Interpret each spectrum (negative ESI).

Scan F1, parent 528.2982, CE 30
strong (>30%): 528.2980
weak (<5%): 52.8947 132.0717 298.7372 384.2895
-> Tentative composition C27H46NO7S-. Observed at 6.1 min.

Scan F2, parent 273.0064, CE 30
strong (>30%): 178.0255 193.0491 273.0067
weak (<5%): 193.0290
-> Tentative composition C10H9O7S-. Estimated probability 0.71. Observed at 2.4 min.
Candidates for C10H10O7S [M-H]-, with the chance of each: ferulic acid 4-sulfate, COc1cc(C=CC(=O)O)ccc1OS(=O)(=O)O, p=22%; methyl 3-(3-hydroxy-4-sulfooxyphenyl)prop-2-enoate, COC(=O)C=Cc1ccc(OS(=O)(=O)O)c(O)c1, p=6%; Isoferulic acid 3-sulfate, COc1ccc(C=CC(=O)O)cc1OS(=O)(=O)O, p=5%; something else, p=67%
Assigned peaks: 178.0255 = C9H6O4-•; 193.0491 = C10H9O4-; 273.0067 = C10H9O7S- precursor

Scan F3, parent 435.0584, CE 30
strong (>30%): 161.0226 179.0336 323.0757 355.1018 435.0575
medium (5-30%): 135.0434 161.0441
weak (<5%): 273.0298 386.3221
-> Candidate ion formulas, none certain: C16H21O10P2- 0.52; C16H19O12S- 0.25. Top candidate: [M-H]- of C16H22O10P2. Assuming C16H21O10P2-: assigned ions: 273.0298 C14H10O4P-, 179.0336 C9H7O4-, 161.0441 C6H9O5-, 161.0226 C9H5O3-, 135.0434 C8H7O2-. Observed at 1.5 min.

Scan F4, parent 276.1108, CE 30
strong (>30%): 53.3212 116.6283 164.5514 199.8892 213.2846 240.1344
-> The ion is C11H19ClN3O3-. Another ion of the same compound would help confirm this. Much of the strong signal is not assigned to this ion. Observed at 2.8 min.

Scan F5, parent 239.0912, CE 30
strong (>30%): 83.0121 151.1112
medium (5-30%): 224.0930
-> Ion C12H15O5-, likely [M-H]- of C12H16O5; structure open. Estimated probability 0.80. Observed at 1.1 min.
Candidates for C12H16O5 [M-H]-, with the chance of each: 3-acetyl-4-hydroxy-6-(5-hydroxypentan-2-yl)pyran-2-one, CC(=O)c1c(O)cc(C(C)CCCO)oc1=O, p=12%; CMPF, CCCc1oc(CCC(=O)O)c(C(=O)O)c1C, p=6%; something else, p=82%
Assigned peaks: 83.0121 = C4H3O2-; 151.1112 = C10H15O-

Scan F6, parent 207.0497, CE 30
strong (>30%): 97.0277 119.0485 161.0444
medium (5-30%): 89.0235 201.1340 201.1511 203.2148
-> Tentative composition C7H11O7-. Estimated probability 0.84. Observed at 3.1 min.
Assigned peaks: 89.0235 = C3H5O3-; 97.0277 = C5H5O2-; 161.0444 = C6H9O5-

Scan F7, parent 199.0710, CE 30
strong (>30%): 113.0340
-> Tentative composition C8H11N2O4-. Estimated probability 0.54. Observed at 1.8 min.
Assigned peaks: 113.0340 = C4H5N2O2-

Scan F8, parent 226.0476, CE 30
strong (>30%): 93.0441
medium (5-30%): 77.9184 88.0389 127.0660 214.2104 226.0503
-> Small ions: 93.0441 C5H5N2-, 88.0389 C3H6NO2-. Observed at 6.1 min.

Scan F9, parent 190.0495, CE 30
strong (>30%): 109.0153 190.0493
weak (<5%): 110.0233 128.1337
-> Small ions: 110.0233 C5H4NO2-. Observed at 2.0 min.

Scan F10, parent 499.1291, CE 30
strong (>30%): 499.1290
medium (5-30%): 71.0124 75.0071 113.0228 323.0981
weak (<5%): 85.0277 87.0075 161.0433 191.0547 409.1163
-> Small ions: 113.0228 C5H5O3-, 87.0075 C3H3O3-, 75.0071 C2H3O3-, 71.0124 C3H3O2-. Commonly read as 113.0228 (hexuronic acid or hexose fragment), though other structures fit. Candidate ion formulas, none certain: C22H29O9P2- 0.24. Observed at 9.7 min.

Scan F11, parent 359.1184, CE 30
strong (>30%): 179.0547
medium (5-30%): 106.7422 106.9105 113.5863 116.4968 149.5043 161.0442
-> Tentative composition C12H23O12-. Estimated probability 0.81. Observed at 9.1 min.
Assigned peaks: 161.0442 = C6H9O5-; 179.0547 = C6H11O6-

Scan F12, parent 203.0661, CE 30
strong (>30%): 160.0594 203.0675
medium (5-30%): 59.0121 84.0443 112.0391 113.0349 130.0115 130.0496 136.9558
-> Neutral losses: HNCO to 160.0594. Candidate ion formulas, none certain: C7H11N2O5- 0.87. Top candidate: [M-H]- of C7H12N2O5. Assuming C7H11N2O5-: fragment formulas: 160.0594 C6H10NO4-, 130.0496 C5H8NO3-, 113.0349 C4H5N2O2-, 112.0391 C5H6NO2-, 84.0443 C4H6NO-. Observed at 6.5 min.

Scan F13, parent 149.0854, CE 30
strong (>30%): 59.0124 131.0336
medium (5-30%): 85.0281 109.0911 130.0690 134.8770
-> No annotation. The spectrum may be mixed. Observed at 8.7 min.

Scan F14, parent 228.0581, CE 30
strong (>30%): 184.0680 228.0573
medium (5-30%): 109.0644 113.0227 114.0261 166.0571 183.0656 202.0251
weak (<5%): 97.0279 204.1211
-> The ion is C10H11O6-. What was isolated is the M+1 isotope of that ion. Observed at 1.4 min.

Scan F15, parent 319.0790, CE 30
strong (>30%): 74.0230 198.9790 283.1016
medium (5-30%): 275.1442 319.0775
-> Tentative composition C10H20ClO9-. Another ion of the same compound would help confirm this. Much of the strong signal is not assigned to this ion. Observed at 8.3 min.

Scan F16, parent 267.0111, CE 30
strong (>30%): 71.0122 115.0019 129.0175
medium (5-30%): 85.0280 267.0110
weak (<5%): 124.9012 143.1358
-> Small ions: 115.0019 C4H3O4-, 85.0280 C4H5O2-, 71.0122 C3H3O2-. Observed at 1.8 min.

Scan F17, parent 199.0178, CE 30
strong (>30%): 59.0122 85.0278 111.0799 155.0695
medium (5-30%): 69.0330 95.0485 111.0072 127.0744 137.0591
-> Small ions: 111.0072 C5H3O3-, 85.0278 C4H5O2-, 59.0122 C2H3O2-. The spectrum may be mixed. Observed at 2.5 min.

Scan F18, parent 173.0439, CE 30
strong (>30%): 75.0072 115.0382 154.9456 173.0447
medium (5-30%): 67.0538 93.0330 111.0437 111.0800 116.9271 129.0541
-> Tentative composition C7H9O5-. This scan alone may not settle the call. Estimated probability 0.90. Observed at 2.9 min.
Assigned peaks: 67.0538 = C5H7-; 75.0072 = C2H3O3-; 93.0330 = C6H5O-; 111.0437 = C6H7O2-; 115.0382 = C5H7O3-; 129.0541 = C6H9O3-; 173.0447 = C7H9O5- precursor

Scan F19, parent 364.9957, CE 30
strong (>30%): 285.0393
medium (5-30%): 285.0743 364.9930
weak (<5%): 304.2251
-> Tentative composition C15H9O9S-. Estimated probability 0.68. Observed at 1.2 min.
Candidates for C15H10O9S [M-H]-, with the chance of each: Luteolin 7-sulfate, O=c1cc(-c2ccc(O)c(O)c2)oc2cc(OS(=O)(=O)O)cc(O)c12, p=35%; Kaempferol 7-O-sulfate, O=c1c(O)c(-c2ccc(O)cc2)oc2cc(OS(=O)(=O)O)cc(O)c12, p=3%; something else, p=62%
Assigned peaks: 285.0393 = C15H9O6-; 364.9930 = C15H9O9S- precursor

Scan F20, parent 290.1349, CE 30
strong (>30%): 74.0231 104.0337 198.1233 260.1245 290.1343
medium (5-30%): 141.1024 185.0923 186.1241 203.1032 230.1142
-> The ion is C11H20N3O6-. Estimated probability 1.00. Observed at 8.8 min.
Assigned peaks: 74.0231 = C2H4NO2-; 104.0337 = C3H6NO3-; 141.1024 = C7H13N2O-; 185.0923 = C8H13N2O3-; 198.1233 = C9H16N3O2-; 290.1343 = C11H20N3O6- precursor

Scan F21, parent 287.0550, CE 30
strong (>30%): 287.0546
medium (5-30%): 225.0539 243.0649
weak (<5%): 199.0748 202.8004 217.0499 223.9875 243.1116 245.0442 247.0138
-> Ion C15H11O6-, likely [M-H]- of C15H12O6; structure open. Estimated probability 0.77. Observed at 1.5 min.
Candidates for C15H12O6 [M-H]-, with the chance of each: 5,5'-Methylenedisalicylic acid, O=C(O)c1cc(Cc2ccc(O)c(C(=O)O)c2)ccc1O, p=29%; Botryorhodine E, Cc1cc(O)cc2c1Oc1c(O)c(O)cc(C)c1C(=O)O2, p=5%; something else, p=66%
Assigned peaks: 199.0748 = C13H11O2-; 225.0539 = C14H9O3-; 243.0649 = C14H11O4-; 245.0442 = C13H9O5-; 287.0546 = C15H11O6- precursor

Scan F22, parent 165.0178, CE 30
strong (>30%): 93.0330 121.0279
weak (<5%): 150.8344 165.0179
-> Ion C8H5O4-, likely [M-H]- of C8H6O4; structure open. Estimated probability 0.89. Observed at 5.1 min.
Assigned peaks: 93.0330 = C6H5O-; 121.0279 = C7H5O2-; 165.0179 = C8H5O4- precursor

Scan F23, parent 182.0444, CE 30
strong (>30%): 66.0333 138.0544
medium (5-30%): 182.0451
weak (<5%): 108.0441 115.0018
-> Neutral losses: CO2 to 138.0544. Candidate ion formulas, none certain: C8H8NO4- 0.89. Top candidate: [M-H]- of C8H9NO4. Assuming C8H8NO4-: fragments: 138.0544 C7H8NO2-, 66.0333 C4H4N-. Observed at 5.1 min.

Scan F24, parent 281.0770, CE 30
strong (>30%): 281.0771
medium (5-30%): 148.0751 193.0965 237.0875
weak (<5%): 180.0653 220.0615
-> Ion C12H13N2O6-, likely [M-H]- of C12H14N2O6; structure open. Estimated probability 0.92. Observed at 8.1 min.
Assigned peaks: 148.0751 = C9H10NO-; 180.0653 = C9H10NO3-; 193.0965 = C10H13N2O2-; 281.0771 = C12H13N2O6- precursor

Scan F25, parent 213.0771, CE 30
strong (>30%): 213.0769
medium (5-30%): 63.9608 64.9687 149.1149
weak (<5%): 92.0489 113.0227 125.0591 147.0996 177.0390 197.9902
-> Small ions: 113.0227 C5H5O3-, 92.0489 C6H6N-. Observed at 4.4 min.

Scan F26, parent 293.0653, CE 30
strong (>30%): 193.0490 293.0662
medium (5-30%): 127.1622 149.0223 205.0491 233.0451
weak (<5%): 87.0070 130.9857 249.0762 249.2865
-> Small ions: 87.0070 C3H3O3-. Candidate ion formulas, none certain: C6H19N2O7P2- 0.09. Observed at 1.4 min.

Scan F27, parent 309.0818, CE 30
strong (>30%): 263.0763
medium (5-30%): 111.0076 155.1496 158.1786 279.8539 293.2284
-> Neutral losses: CH2O2 to 263.0763. Candidate ion formulas, none certain: C11H17O10- 0.57. Assuming C11H17O10-: main product ions: 263.0763 C10H15O8-, 111.0076 C5H3O3-. Observed at 4.2 min.

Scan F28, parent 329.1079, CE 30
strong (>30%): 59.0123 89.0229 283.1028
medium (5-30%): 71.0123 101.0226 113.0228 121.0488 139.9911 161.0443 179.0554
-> The ion is C11H21O11-. Estimated probability 1.00. Observed at 8.3 min.
Assigned peaks: 59.0123 = C2H3O2-; 71.0123 = C3H3O2-; 89.0229 = C3H5O3-; 101.0226 = C4H5O3-; 113.0228 = C5H5O3-; 121.0488 = C4H9O4-; 161.0443 = C6H9O5-; 179.0554 = C6H11O6-

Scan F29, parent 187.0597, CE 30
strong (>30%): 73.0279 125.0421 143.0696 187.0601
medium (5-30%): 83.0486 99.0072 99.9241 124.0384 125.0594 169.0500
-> Ion C8H11O5-, likely [M-H]- of C8H12O5; structure open. Estimated probability 0.87. Observed at 3.1 min.
Assigned peaks: 73.0279 = C3H5O2-; 83.0486 = C5H7O-; 99.0072 = C4H3O3-; 125.0594 = C7H9O2-; 143.0696 = C7H11O3-; 169.0500 = C8H9O4-; 187.0601 = C8H11O5- precursor

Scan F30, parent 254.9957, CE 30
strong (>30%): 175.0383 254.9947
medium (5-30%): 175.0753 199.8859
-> Tentative composition C10H7O6S-. Estimated probability 0.71. Observed at 1.1 min.
Candidates for C10H8O6S [M-H]-, with the chance of each: 4-Methylumbelliferone sulfate, Cc1cc(=O)oc2cc(OS(=O)(=O)O)ccc12, p=17%; (4,6-dihydroxynaphthalen-2-yl) hydrogen sulfate, O=S(=O)(O)Oc1cc(O)c2cc(O)ccc2c1, p=4%; something else, p=79%
Assigned peaks: 175.0383 = C10H7O3-; 254.9947 = C10H7O6S- precursor

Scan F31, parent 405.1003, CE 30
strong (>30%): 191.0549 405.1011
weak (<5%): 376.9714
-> Tentative composition C14H22NaO12-. Another ion of the same compound would help confirm this. Estimated probability 0.81. Observed at 10.5 min.
Assigned peaks: 191.0549 = C7H11O6-; 405.1011 = C14H22NaO12- precursor

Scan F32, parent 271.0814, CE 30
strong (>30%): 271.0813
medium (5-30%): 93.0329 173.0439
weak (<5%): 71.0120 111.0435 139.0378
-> The ion is C12H15O7-. This scan alone may not settle the call. Estimated probability 0.96. Observed at 6.0 min.
Assigned peaks: 93.0329 = C6H5O-; 111.0435 = C6H7O2-; 139.0378 = C7H7O3-; 173.0439 = C7H9O5-; 271.0813 = C12H15O7- precursor

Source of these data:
Sample origin: Homo sapiens
Mass spectrometer: Thermo Q Exactive Plus Orbitrap
Sample: material: jejunum lumen supernatant; method: HILIC, negative mode; time: time point 14; factor: Time point 14
Title: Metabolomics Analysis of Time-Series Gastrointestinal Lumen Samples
